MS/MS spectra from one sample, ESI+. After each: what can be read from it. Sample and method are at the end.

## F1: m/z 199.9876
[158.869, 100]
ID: Likely inorganic or metal-containing ion. Estimated probability 0.65. Elutes at 521 s. Energy setting: 35.

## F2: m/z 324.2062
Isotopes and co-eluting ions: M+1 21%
[212.067, 3]
[268.157, 100] C17H20N2O+•
ID: Ion formula probably C20H26N3O+. A better scan would help confirm this. Estimated probability 0.88. Elutes at 526 s. Energy setting: 35.

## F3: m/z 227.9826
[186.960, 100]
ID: Likely inorganic or metal-containing ion. A better scan would help confirm this. Estimated probability 0.78. Elutes at 527 s. Energy setting: 35.

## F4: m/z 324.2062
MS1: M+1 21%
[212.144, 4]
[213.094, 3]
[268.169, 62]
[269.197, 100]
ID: Ion formula probably C20H26N3O+. A better scan would help confirm this. Much of the strong signal is not assigned to this ion. Elutes at 527 s. Energy setting: 35.

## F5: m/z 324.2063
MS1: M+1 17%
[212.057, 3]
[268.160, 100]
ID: Ion formula probably C20H26N3O+. A better scan would help confirm this. Much of the strong signal is not assigned to this ion. Elutes at 531 s. Energy setting: 35.

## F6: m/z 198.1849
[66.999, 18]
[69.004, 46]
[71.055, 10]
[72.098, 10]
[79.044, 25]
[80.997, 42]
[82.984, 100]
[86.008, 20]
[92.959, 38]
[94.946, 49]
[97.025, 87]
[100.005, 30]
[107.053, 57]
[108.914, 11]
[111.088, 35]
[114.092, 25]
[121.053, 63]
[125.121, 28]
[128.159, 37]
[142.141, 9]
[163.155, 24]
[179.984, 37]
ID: Ion formula probably C12H24NO+. A better scan would help confirm this. Much of the strong signal is not assigned to this ion. Elutes at 536 s. Energy setting: 35.

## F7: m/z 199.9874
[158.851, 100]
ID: Likely inorganic or metal-containing ion. A better scan would help confirm this. Estimated probability 0.78. Elutes at 553 s. Energy setting: 35.

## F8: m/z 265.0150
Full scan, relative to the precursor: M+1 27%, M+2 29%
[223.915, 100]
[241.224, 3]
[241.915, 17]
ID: Likely inorganic or metal-containing ion. A better scan would help confirm this. Estimated probability 0.78. Elutes at 556 s. Energy setting: 35.

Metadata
Listed for the study as a whole: Petroselinum crispum, blank sample
Acquired on: LTQ-FT (Thermo Fisher Scientific)
Sample: treatment: cultivation shelf grown, 34S labeled; organism: Petroselinum crispum; tissue: shoot; cultivar: Paramount
Dataset: LC-MS analysis of parsley
